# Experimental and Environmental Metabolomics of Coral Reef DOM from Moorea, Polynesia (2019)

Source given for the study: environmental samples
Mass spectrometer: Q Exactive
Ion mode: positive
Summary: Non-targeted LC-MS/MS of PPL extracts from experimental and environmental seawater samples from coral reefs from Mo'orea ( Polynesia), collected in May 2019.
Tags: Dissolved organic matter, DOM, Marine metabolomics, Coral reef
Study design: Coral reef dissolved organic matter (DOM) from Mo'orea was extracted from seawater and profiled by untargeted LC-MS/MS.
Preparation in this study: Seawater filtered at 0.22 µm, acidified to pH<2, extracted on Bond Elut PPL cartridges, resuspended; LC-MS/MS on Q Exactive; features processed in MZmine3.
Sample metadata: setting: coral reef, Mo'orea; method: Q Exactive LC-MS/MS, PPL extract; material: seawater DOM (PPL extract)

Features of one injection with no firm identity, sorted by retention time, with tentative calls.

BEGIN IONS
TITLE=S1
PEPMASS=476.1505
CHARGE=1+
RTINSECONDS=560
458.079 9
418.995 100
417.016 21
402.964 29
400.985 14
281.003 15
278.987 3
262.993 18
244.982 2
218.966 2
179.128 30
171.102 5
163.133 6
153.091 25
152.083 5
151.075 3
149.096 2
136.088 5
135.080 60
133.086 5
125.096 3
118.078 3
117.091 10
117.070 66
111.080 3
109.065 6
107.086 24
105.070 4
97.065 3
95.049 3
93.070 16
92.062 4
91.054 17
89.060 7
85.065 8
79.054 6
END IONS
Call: By mass alone: 163.133 C8H19O3+, 153.091 C9H13O2+, 135.080 C9H11O+, 117.091 C6H13O2+, 117.070 C9H9+, 109.065 C7H9O+, 107.086 C8H11+, 93.070 C7H9+, 91.054 C7H7+, 89.060 C4H9O2+, 85.065 C5H9O+, 79.054 C6H7+. Commonly read as 91.054 (benzyl or tropylium), though other structures fit. Formula: undetermined. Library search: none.

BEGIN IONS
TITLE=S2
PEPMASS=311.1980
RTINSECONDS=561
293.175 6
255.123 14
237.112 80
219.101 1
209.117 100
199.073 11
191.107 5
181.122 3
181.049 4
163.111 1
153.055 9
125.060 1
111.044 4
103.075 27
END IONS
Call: By mass alone: 153.055 C8H9O3+, 103.075 C5H11O2+. Formula: undetermined. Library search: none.

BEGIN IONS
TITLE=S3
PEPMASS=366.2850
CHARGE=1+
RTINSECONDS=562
366.280 30
349.203 6
331.192 12
302.232 5 C16H32NO4+ loss of C2H8O2
275.185 7
243.158 12
213.149 61
199.133 100 C11H19O3+ loss of C7H21NO3
187.097 14 C9H15O4+ loss of C9H25NO2
154.123 6 C9H16NO+
153.091 7 C9H13O2+
149.060 6 C9H9O2+
141.091 5 C8H13O2+
139.075 5 C8H11O2+
137.096 8 C9H13O+
135.080 6 C9H11O+
127.112 5 C8H15O+
125.096 6 C8H13O+
123.081 5 C8H11O+
121.101 6 C9H13+
119.086 8 C9H11+
111.080 5 C7H11O+
109.101 15 C8H13+
109.065 7 C7H9O+
107.086 10 C8H11+
103.075 10 C5H11O2+
103.039 6 C4H7O3+
99.044 9 C5H7O2+
97.065 5 C6H9O+
95.086 8 C7H11+
93.070 9 C7H9+
89.060 5 C4H9O2+
86.068 5
85.065 16 C5H9O+
81.070 8 C6H9+
79.054 6 C6H7+
END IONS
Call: Ion formula probably C18H40NO6+. This ion alone may not settle the call. Confidence 0.76.

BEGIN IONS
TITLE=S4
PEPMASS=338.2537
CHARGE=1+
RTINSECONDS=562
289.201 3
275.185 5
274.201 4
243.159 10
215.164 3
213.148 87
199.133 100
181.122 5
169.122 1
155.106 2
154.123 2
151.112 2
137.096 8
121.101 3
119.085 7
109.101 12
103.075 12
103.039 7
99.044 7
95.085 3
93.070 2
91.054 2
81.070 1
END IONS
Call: C16H36NO6+; most likely C16H32O6 as [M+NH4]+. No structure assigned. Some main peaks are unassigned, so the spectrum may be mixed.

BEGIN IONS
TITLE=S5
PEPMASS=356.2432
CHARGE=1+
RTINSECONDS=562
338.281 4
321.206 5 C19H29O4+ loss of H2O + NH3
311.185 45 C17H27O5+ loss of C2H7N
293.175 21 C17H25O4+ loss of C2H9NO
255.123 31 C13H19O5+ loss of C6H15N
237.112 100
221.095 4
209.117 73 C12H17O3+ loss of C7H17NO2
199.073 12
189.148 7 C10H21O3+ loss of C9H13NO2
179.128 6 C8H19O4+ loss of C11H15NO
177.055 40 C10H9O3+ loss of C9H25NO2
163.133 4
163.112 4
161.096 18 C11H13O+ loss of C8H21NO4
153.091 5 C9H13O2+
149.096 4
147.117 4
143.086 4
137.096 4
133.101 4
133.028 74 C8H5O2+
131.085 4 C10H11+
123.080 5 C8H11O+
119.086 4
111.081 4 C7H11O+
109.101 4
107.086 5 C8H11+
103.075 13 C5H11O2+
101.096 7 C6H13O+
97.065 5 C6H9O+
95.086 8 C7H11+
93.070 9 C7H9+
91.054 7 C7H7+
89.060 9
81.070 5 C6H9+
END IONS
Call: C19H34NO5+; most likely C19H30O5 as [M+NH4]+. No structure assigned. Confidence 0.76.

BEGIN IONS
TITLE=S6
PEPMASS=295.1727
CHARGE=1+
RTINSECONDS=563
295.172 7 C17H27O2S+ (precursor)
277.161 7
204.146 3
203.070 5
183.065 3
179.053 7 C10H11OS+ loss of C7H16O
175.075 6 C11H11O2+ loss of C6H16S
167.107 7 C10H15O2+ loss of C7H12S
167.053 6 C9H11OS+ loss of C8H16O
165.054 4
165.037 24 C9H9OS+ loss of C8H18O
151.075 10 C9H11O2+ loss of C8H16S
149.096 17 C10H13O+ loss of C7H14OS
149.023 100
135.080 54 C9H11O+ loss of C8H16OS
134.073 9
133.101 2
133.065 18 C9H9O+ loss of C8H18OS
131.086 18 C10H11+ loss of C7H16O2S
125.096 3
123.080 5 C8H11O+ loss of C9H16OS
121.101 7 C9H13+ loss of C8H14O2S
119.085 3
111.080 4 C7H11O+ loss of C10H16OS
109.101 3
109.065 11 C7H9O+ loss of C10H18OS
107.086 23 C8H11+ loss of C9H16O2S
106.078 2
105.070 21 C8H9+ loss of C9H18O2S
97.065 3
95.086 4
93.070 5 C7H9+
91.054 6 C7H7+
85.065 3
81.070 4 C6H9+
79.054 7 C6H7+
END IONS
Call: Ion formula probably C17H27O2S+. A better scan would help confirm this. Confidence 0.78.

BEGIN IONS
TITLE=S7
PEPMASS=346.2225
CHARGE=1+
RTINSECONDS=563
329.177 5
311.222 6
293.211 14
275.204 6
265.216 21
254.248 12
253.143 7 C14H21O4+ loss of C3H11NO2
252.997 8
176.989 8
174.992 19
173.118 6 C9H17O3+ loss of C8H15NO3
172.133 5 C9H18NO2+ loss of C8H14O4
167.107 15 C10H15O2+ loss of C7H17NO4
155.143 8 C10H19O+ loss of C7H13NO5
155.107 9 C9H15O2+ loss of C8H17NO4
153.091 9 C9H13O2+ loss of C8H19NO4
149.096 11 C10H13O+ loss of C7H19NO5
139.112 5 C9H15O+
127.112 13 C8H15O+
125.096 11 C8H13O+
123.117 7 C9H15+
123.080 8 C8H11O+
121.101 10 C9H13+
119.086 7 C9H11+
113.060 35 C6H9O2+
111.081 5 C7H11O+
109.101 18 C8H13+
109.065 6 C7H9O+
107.086 13 C8H11+
99.044 5 C5H7O2+
98.984 100
95.086 17 C7H11+
93.070 10 C7H9+
91.054 29 C7H7+
85.065 9 C5H9O+
81.070 12 C6H9+
END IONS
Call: C17H32NO6+; most likely C17H28O6 as [M+NH4]+. No structure assigned. A better scan would help confirm this. Confidence 0.87.

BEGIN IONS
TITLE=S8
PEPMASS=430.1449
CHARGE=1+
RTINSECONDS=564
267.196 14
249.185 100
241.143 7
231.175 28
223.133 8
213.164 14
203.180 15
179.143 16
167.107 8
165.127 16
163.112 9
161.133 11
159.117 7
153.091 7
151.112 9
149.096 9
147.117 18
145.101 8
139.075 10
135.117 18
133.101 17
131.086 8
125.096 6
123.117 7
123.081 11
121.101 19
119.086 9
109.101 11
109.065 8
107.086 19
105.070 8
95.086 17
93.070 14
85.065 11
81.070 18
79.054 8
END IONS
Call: By mass alone: 167.107 C10H15O2+, 165.127 C11H17O+, 163.112 C11H15O+, 161.133 C12H17+, 159.117 C12H15+, 153.091 C9H13O2+, 151.112 C10H15O+, 149.096 C10H13O+, 147.117 C11H15+, 145.101 C11H13+, 139.075 C8H11O2+, 135.117 C10H15+, 133.101 C10H13+, 131.086 C10H11+, 125.096 C8H13O+, 123.117 C9H15+, 123.081 C8H11O+, 121.101 C9H13+, 119.086 C9H11+, 109.101 C8H13+, 109.065 C7H9O+, 107.086 C8H11+, 105.070 C8H9+, 95.086 C7H11+, 93.070 C7H9+, 85.065 C5H9O+, 81.070 C6H9+, 79.054 C6H7+. Ranked ion formulas (unconfirmed): C20H29ClNO5S+ (score 0.08, explains 100%). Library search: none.

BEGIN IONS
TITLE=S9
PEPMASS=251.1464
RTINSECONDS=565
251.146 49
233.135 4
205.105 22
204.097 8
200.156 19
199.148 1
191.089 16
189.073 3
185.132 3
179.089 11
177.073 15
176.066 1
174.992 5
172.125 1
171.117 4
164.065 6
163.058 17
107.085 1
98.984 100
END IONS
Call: Ion formula probably C15H23OS+. A better scan would help confirm this.

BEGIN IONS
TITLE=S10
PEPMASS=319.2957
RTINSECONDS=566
301.179 1
255.243 7 C15H31N2O+ loss of C2H8O2
242.212 100 C14H28NO2+ loss of C3H11NO
238.216 2
228.196 1
225.185 3
210.185 17
193.159 2
192.175 1
175.148 4 C13H19+ loss of C4H20N2O3
149.132 1
147.117 2
133.101 2
121.101 1
119.086 2
114.063 42
113.060 66 C6H9O2+
111.080 1
109.101 4
107.086 2
105.070 1
95.086 5 C7H11+
93.070 3
83.086 2
81.070 3
END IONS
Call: Ion formula probably C17H39N2O3+. This ion alone may not settle the call. Confidence 0.84.

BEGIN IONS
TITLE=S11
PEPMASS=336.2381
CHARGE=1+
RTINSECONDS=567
319.192 6
319.155 2
318.214 2
301.218 2
301.182 5
283.171 2
273.186 3
208.130 3
173.133 2
167.107 3
163.133 4 C8H19O3+ loss of C8H15NO3
157.086 25 C8H13O3+ loss of C8H21NO3
153.091 2
133.101 2
123.081 2
121.101 2
119.086 2
115.075 10 C6H11O2+
113.060 2
111.080 2
109.101 2
109.065 2
107.086 2
105.070 2
101.060 2
99.044 100 C5H7O2+
97.065 27 C6H9O+
95.086 3
95.049 2
93.070 2
89.060 2
85.065 2
85.029 2
81.070 3
81.034 2
79.054 2
END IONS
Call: C16H34NO6+; most likely C16H30O6 as [M+NH4]+. No structure assigned. Confidence 0.83.

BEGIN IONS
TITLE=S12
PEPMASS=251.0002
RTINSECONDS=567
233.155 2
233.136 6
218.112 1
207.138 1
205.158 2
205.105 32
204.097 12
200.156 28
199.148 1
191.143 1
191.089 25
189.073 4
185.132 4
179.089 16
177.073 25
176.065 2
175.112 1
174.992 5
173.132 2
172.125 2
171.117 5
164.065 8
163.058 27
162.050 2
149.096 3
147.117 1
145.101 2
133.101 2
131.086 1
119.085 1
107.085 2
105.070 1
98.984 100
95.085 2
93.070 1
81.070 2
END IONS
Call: [M+H]+ of C6H13Cl2O4P; best candidate, uncertain: Bis-(1-chloro-2-propyl) phosphate, CC(CCl)OP(=O)(O)OC(C)CCl.

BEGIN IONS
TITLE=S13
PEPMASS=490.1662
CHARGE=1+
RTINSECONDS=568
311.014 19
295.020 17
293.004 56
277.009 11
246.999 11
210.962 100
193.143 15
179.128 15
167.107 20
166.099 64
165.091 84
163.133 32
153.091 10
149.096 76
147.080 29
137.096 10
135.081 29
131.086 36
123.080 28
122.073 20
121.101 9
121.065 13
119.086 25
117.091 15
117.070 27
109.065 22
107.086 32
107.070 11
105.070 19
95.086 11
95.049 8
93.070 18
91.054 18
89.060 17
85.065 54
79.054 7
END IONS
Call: By mass alone: 167.107 C10H15O2+, 165.091 C10H13O2+, 163.133 C8H19O3+, 153.091 C9H13O2+, 149.096 C10H13O+, 137.096 C9H13O+, 135.081 C9H11O+, 131.086 C10H11+, 123.080 C8H11O+, 121.101 C9H13+, 121.065 C8H9O+, 119.086 C9H11+, 117.091 C6H13O2+, 117.070 C9H9+, 109.065 C7H9O+, 107.086 C8H11+, 107.070 C4H11O3+, 105.070 C8H9+, 95.086 C7H11+, 95.049 C6H7O+, 93.070 C7H9+, 91.054 C7H7+, 89.060 C4H9O2+, 85.065 C5H9O+, 79.054 C6H7+. Commonly read as 91.054 (benzyl or tropylium), 89.060 (polyethylene glycol unit), though other structures fit. Formula: undetermined. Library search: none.

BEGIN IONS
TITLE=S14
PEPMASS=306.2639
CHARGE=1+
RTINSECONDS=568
289.237 5 C16H33O4+ loss of NH3
289.182 2
288.206 2
271.170 1
270.280 2
268.300 4
217.180 2
213.148 2
205.063 3
199.133 1
177.127 4
151.075 2
145.122 100 C8H17O2+ loss of C8H19NO2
130.159 1
127.075 1
121.101 1
109.101 2
107.086 2
99.044 1
95.085 3
85.065 1
81.070 1
END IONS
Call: Ion formula probably C16H36NO4+. Confidence 0.78.

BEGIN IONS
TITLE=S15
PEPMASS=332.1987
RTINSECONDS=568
314.186 2
297.206 1
279.232 2
177.993 1
176.989 2
174.992 1
173.117 1
172.133 84 C9H18NO2+ loss of C9H13K
169.086 5
161.073 1
155.107 1
154.123 100 C9H16NO+ loss of C9H15KO
153.091 3
151.075 4 C9H11O2+ loss of C9H20KN
143.107 2
137.096 6 C9H13O+ loss of C9H18KNO
136.112 2
135.080 2
133.065 1
125.096 2
122.081 3
119.086 3
113.060 2
111.117 2
111.080 1
109.101 15 C8H13+
109.065 1
107.086 3
98.984 31 C2H4KO2+
97.101 2
95.086 3
95.049 1
93.070 3
91.054 2
85.065 3
81.070 2
END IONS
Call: Ion formula probably C18H31KNO2+. This ion alone may not settle the call. Confidence 0.51.
